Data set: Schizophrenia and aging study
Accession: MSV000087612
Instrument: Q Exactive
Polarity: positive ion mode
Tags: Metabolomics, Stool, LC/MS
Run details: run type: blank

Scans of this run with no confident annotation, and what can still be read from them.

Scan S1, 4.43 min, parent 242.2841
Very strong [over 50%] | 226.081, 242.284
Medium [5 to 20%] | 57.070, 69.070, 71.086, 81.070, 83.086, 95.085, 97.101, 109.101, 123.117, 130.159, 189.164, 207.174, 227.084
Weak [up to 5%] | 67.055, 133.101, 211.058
Best ion formula, uncertain: C16H36N+.

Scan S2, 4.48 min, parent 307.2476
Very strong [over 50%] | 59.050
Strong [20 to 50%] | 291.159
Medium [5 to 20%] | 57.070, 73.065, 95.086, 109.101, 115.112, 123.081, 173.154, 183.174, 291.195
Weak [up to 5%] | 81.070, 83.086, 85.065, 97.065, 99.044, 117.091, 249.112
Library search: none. Tentative formulas, best first: C16H35O5+ (score 0.62, explains 79%). Top candidate: [M+H]+ of C16H34O5. Under C16H35O5+: fragments: 173.154 C10H21O2+, 123.081 C8H11O+, 117.091 C6H13O2+, 115.112 C7H15O+, 109.101 C8H13+, 95.086 C7H11+, 85.065 C5H9O+, 83.086 C6H11+, 81.070 C6H9+, 73.065 C4H9O+, 59.050 C3H7O+, 57.070 C4H9+.

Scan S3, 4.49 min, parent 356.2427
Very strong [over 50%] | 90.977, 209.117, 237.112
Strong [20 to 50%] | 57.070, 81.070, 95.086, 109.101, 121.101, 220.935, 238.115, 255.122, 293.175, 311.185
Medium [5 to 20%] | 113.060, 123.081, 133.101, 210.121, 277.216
Best ion formula, uncertain: C19H34NO5+. Confidence 0.59.
Annotated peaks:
m/z 57.070 C4H9+
m/z 81.070 C6H9+
m/z 95.086 C7H11+
m/z 109.101 C8H13+
m/z 113.060 C6H9O2+
m/z 121.101 C9H13+
m/z 123.081 C8H11O+
m/z 133.101 C10H13+
m/z 209.117 C12H17O3+
m/z 255.122 C13H19O5+
m/z 277.216 C18H29O2+
m/z 293.175 C17H25O4+
m/z 311.185 C17H27O5+
